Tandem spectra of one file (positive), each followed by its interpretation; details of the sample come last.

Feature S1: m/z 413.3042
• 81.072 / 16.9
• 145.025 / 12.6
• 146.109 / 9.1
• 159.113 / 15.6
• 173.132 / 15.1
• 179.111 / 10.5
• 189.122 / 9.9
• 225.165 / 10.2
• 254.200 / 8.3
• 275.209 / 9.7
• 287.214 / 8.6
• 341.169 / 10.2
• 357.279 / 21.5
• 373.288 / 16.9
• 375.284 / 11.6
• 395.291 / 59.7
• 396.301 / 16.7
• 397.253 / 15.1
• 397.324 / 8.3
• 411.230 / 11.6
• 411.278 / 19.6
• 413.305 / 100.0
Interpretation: The ion is C27H41O3+. A better scan would help confirm this. It comes off at 5.8 min.

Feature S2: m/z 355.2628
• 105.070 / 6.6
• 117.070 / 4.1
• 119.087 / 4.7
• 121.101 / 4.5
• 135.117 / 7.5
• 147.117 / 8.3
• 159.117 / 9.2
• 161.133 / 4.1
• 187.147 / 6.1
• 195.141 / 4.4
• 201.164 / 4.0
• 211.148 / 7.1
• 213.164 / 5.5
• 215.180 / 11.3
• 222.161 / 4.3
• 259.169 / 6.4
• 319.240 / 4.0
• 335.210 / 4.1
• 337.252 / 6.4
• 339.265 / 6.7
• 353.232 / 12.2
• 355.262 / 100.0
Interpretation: The ion is C24H35O2+. Likely class: Steroids and steroid derivatives. May be an in-source fragment. It comes off at 5.8 min.
Annotated peaks: 105.070 C8H9+ | 117.070 C9H9+ | 119.087 C9H11+ | 121.101 C9H13+ | 135.117 C10H15+ | 147.117 C11H15+ | 159.117 C12H15+ loss of C12H20O2 | 161.133 C12H17+ loss of C12H18O2 | 201.164 C15H21+ loss of C9H14O2 | 211.148 C16H19+ loss of C8H16O2 | 213.164 C16H21+ loss of C8H14O2 | 215.180 C16H23+ loss of C8H12O2 | 222.161 C14H22O2+• | 337.252 C24H33O+ loss of H2O | 355.262 C24H35O2+ (precursor)

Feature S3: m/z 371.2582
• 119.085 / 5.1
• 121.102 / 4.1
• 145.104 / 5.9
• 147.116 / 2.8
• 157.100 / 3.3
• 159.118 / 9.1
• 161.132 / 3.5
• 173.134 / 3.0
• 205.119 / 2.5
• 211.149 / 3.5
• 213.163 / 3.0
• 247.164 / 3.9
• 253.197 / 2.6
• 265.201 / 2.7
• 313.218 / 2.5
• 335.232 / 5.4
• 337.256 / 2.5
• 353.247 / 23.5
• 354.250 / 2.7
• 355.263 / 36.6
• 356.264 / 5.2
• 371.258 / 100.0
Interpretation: The ion is C24H35O3+. A better scan would help confirm this. It comes off at 5.6 min.

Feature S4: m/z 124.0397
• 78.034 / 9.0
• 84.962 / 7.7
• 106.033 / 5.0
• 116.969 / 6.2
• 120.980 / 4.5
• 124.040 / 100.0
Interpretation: Likely formula C6H5NO2 ([M+H]+, ion C6H6NO2+). It comes off at 5.8 min.

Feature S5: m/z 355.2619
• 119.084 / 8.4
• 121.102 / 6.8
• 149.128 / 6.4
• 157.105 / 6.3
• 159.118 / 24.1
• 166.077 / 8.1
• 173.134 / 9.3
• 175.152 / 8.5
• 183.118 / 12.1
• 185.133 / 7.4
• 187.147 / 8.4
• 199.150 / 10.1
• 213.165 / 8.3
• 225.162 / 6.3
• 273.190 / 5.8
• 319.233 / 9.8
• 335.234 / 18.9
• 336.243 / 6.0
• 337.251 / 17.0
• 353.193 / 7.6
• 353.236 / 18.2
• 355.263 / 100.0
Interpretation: The ion is C24H35O2+. A better scan would help confirm this. It comes off at 5.6 min.

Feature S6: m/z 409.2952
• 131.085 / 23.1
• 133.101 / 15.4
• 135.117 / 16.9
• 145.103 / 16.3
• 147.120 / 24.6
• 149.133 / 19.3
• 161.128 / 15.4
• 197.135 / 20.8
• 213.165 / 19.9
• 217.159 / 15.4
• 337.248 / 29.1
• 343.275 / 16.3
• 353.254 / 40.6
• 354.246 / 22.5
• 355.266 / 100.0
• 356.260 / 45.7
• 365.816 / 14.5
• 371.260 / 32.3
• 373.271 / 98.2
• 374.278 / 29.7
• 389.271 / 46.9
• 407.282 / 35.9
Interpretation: The ion is C24H41O5+. It comes off at 5.6 min.

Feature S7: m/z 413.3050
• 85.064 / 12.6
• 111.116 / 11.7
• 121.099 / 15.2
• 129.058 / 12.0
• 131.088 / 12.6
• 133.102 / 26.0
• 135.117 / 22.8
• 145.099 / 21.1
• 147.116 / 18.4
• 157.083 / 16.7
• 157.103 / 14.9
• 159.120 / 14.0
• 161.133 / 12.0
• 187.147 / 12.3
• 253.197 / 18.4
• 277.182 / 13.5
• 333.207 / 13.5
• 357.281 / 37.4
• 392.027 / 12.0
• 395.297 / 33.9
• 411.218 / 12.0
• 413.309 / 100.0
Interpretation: The ion is C27H41O3+. It comes off at 5.8 min.

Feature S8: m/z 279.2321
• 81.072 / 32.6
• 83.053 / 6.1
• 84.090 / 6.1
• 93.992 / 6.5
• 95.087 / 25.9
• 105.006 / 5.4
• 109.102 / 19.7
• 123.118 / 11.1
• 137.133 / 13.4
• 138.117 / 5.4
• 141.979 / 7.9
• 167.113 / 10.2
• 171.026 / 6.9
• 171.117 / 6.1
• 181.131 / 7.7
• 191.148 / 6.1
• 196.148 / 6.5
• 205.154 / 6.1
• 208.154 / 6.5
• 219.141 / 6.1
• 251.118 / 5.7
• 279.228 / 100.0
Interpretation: Small ions: 137.133 C10H17+, 95.087 C7H11+. Formula: undetermined. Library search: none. It comes off at 5.6 min.

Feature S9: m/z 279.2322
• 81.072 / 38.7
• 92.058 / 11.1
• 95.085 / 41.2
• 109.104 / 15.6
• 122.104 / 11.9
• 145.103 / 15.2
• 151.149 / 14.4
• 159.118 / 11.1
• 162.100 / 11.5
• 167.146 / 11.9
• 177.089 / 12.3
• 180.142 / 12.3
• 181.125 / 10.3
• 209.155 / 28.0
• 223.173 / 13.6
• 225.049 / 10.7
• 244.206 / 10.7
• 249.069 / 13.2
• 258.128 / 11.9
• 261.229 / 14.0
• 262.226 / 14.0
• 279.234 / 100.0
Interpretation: Small ions: 151.149 C11H19+, 95.085 C7H11+. Formula: undetermined. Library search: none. It comes off at 5.6 min.

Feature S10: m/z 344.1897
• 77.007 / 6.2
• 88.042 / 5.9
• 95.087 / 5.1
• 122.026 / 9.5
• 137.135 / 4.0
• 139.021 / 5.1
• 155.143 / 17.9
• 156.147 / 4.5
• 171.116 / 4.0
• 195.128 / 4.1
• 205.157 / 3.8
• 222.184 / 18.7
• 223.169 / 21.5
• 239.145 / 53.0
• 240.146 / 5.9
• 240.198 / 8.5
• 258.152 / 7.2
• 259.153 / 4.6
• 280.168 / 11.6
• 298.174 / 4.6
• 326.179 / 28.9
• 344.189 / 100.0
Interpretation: Ion formula probably C17H30NO4S+. A better scan would help confirm this. It comes off at 5.5 min.

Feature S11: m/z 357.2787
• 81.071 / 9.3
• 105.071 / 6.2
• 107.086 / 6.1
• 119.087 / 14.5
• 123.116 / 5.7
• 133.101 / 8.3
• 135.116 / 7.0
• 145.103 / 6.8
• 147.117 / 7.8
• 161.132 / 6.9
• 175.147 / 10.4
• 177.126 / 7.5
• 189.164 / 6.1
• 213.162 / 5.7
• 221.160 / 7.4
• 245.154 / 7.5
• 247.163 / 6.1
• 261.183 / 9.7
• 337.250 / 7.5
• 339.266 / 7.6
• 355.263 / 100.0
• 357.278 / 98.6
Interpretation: The ion is C24H37O2+. It comes off at 5.8 min.

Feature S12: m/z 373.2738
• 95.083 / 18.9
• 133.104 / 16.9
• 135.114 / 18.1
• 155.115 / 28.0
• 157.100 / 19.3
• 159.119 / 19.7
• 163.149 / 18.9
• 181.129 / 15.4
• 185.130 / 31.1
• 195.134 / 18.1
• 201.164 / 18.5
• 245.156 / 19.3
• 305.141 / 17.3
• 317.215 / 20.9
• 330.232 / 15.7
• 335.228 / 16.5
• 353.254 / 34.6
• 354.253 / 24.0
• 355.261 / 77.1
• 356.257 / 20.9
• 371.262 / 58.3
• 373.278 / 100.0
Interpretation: Small ions: 163.149 C12H19+. Formula: undetermined. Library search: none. It comes off at 5.6 min.

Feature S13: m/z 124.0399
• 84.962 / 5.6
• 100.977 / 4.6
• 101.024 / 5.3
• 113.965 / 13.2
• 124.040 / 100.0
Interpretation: Ion formula probably C6H6NO2+. A better scan would help confirm this. It comes off at 5.6 min.

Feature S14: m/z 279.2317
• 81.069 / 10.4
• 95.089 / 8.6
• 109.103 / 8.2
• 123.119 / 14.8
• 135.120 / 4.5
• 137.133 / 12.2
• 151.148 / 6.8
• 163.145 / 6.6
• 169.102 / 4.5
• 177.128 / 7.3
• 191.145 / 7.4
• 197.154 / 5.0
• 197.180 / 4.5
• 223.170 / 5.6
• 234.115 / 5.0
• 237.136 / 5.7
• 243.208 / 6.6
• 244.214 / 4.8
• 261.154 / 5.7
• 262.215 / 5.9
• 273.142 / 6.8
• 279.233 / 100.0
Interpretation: The ion is C18H31O2+. It comes off at 5.6 min.

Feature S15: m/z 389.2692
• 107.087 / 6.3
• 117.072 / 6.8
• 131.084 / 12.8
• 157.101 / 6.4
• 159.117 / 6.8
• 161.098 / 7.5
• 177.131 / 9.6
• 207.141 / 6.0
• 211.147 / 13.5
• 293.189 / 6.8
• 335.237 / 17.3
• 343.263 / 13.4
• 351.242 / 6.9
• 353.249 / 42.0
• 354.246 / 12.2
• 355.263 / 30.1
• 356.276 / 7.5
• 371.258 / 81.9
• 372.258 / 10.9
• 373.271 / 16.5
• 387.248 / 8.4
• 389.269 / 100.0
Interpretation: Likely formula C24H36O4 ([M+H]+, ion C24H37O4+). Likely class: Steroids and steroid derivatives. It comes off at 5.6 min.
Ranked candidates: 0.05 3,12-Diketocholanic acid, CC(CCC(=O)O)C1CCC2C3CCC4CC(=O)CCC4(C)C3CC(=O)C12C as [M+H]+ | 0.05 CC(CCC(=O)O)C1CCC2C3C(O)C(O)C4CC(O)CCC4(C)C3CC(O)C12C as [M+H-2H2O]+ | 0.04 3beta-Hydroxy-7-oxochol-5-en-24-oic Acid, CC(CCC(=O)O)C1CCC2C3C(=O)C=C4CC(O)CCC4(C)C3CCC12C as [M+H]+ | 0.04 3beta,7alpha,12alpha-Trihydroxychol-5-en-24-oic Acid, CC(CCC(=O)O)C1CCC2C3C(O)C=C4CC(O)CCC4(C)C3CC(O)C12C as [M+H-H2O]+ | 0.82 none of these
Annotated peaks: 157.101 C12H13+ | 159.117 C12H15+ | 335.237 C24H31O+ loss of 3 H2O | 343.263 C23H35O2+ loss of CH2O2 | 353.249 C24H33O2+ loss of 2 H2O | 371.258 C24H35O3+ loss of H2O | 389.269 C24H37O4+ (precursor)

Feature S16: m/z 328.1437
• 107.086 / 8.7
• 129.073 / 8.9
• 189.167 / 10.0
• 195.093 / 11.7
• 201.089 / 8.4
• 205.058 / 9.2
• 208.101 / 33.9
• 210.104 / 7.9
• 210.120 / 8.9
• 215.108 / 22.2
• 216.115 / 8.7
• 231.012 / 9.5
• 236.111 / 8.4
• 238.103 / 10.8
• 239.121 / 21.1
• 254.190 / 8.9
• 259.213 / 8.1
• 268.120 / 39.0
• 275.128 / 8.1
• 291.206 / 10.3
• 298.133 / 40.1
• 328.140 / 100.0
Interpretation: Losses from the precursor: CH2O to 298.133. Small ions: 107.086 C8H11+. Formula: undetermined. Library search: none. It comes off at 5.6 min.

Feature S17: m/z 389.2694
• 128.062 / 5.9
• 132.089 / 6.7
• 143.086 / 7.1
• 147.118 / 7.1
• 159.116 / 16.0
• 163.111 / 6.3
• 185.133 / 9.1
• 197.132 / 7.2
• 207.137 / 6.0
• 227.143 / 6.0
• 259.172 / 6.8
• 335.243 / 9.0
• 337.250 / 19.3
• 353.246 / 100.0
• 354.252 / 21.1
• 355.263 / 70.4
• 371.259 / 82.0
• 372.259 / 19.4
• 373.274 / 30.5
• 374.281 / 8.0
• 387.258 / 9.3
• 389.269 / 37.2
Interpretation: The ion is C24H37O4+. A better scan would help confirm this. It comes off at 5.5 min.

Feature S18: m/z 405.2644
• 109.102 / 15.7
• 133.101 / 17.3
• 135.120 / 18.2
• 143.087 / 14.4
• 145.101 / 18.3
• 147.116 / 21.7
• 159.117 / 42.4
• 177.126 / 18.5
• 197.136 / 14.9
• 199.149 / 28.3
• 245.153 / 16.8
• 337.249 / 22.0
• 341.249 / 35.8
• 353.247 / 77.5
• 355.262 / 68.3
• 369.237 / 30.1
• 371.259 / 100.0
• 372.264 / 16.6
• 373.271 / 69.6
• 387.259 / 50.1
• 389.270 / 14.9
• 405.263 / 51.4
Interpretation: The ion is C24H37O5+. It comes off at 5.5 min.

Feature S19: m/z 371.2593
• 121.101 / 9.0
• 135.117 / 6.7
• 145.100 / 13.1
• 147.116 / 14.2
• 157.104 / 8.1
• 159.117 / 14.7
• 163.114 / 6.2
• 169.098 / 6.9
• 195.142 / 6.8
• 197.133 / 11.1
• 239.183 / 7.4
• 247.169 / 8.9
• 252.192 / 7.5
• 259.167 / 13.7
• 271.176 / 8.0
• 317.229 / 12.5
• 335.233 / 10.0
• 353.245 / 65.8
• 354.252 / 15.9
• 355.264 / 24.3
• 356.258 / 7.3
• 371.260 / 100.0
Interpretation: The ion is C24H35O3+. It comes off at 5.5 min.

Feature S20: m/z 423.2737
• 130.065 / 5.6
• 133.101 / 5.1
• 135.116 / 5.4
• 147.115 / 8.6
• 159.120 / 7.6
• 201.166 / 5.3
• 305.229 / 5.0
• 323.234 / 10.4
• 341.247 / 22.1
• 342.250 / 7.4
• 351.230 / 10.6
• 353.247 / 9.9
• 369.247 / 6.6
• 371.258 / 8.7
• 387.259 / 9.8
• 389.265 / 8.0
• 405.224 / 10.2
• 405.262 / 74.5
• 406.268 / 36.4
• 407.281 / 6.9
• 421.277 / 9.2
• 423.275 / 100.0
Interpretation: The ion is C24H39O6+. A better scan would help confirm this. It comes off at 5.6 min.

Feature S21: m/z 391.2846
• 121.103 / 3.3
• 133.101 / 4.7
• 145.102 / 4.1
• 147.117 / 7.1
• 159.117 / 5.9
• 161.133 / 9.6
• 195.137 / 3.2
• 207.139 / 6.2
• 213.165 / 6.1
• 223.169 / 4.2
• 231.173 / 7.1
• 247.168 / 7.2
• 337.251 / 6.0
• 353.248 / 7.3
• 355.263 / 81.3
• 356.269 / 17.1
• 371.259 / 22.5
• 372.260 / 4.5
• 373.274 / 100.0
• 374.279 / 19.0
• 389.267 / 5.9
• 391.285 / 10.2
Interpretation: Tentatively cholic acid, CC(CCC(=O)O)C1CCC2C3C(O)CC4CC(O)CCC4(C)C3CC(O)C12C or a related isomer (C24H40O5, [M+H-H2O]+). It comes off at 5.7 min.
Ranked candidates: 0.06 3beta-Hydroxy-11-oxo-5beta-cholan-24-oic Acid, CC(CCC(=O)O)C1CCC2C3CCC4CC(O)CCC4(C)C3C(=O)CC12C as [M+H]+ | 0.04 cholic acid, CC(CCC(=O)O)C1CCC2C3C(O)CC4CC(O)CCC4(C)C3CC(O)C12C as [M+H-H2O]+ | 0.04 3a,7k-chenodeoxy-cholic-acid, CC(CCC(=O)O)C1CCC2C3C(=O)CC4CC(O)CCC4(C)C3CCC12C as [M+H]+ | 0.86 none of these
Annotated peaks: 133.101 C10H13+ | 145.102 C11H13+ | 147.117 C11H15+ | 159.117 C12H15+ | 161.133 C12H17+ | 207.139 C13H19O2+ loss of C11H20O2 | 213.165 C16H21+ loss of C8H18O4 | 223.169 C14H23O2+ loss of C10H16O2 | 355.263 C24H35O2+ loss of 2 H2O | 373.274 C24H37O3+ loss of H2O | 391.285 C24H39O4+ (precursor)

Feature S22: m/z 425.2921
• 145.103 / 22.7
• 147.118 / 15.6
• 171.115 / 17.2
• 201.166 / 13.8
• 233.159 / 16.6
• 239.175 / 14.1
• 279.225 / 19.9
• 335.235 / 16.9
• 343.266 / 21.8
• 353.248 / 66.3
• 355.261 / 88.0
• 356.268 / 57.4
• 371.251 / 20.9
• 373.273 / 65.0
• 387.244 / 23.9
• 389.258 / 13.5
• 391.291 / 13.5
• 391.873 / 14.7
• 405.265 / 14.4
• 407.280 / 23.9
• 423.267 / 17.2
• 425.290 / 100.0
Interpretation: The ion is C24H41O6+. A better scan would help confirm this. It comes off at 5.8 min.

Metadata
Organism: Mus musculus
MS platform: maXis
Study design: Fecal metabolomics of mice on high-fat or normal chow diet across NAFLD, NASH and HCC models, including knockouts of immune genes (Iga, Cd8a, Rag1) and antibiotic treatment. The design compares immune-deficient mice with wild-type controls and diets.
Antibiotics: none
Extract: ethanol-water (9:1)
Treatment: high-fat diet
Time: 11 months
Method: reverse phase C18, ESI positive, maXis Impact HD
Material: feces
Health: NASH, obesity, HCC
Genotype: wild type
Strain: C57Bl/6
Study: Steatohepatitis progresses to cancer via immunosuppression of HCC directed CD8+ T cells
